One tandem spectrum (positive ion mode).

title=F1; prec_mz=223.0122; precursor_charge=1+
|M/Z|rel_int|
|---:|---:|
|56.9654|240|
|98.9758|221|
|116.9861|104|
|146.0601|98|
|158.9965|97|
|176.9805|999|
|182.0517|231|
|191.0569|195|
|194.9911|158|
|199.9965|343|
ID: Likely calcium adduct ion: CaC6H10NO4Na+. RT = 403 s

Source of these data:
Organism: Arabidopsis thaliana
Instrument: Q Exactive
Preparation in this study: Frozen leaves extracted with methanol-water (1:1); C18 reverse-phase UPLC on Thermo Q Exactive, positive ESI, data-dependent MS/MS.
Run details: method: C18 reverse phase, positive ESI, Q Exactive; extract: methanol-water (1:1); time: 1 h after wounding; treatment: wounding; setting: ambient light; material: leaves; genotype: sulfotransferase 2a mutant
Dataset: Athaliana WT mutant 0-6h positive mode
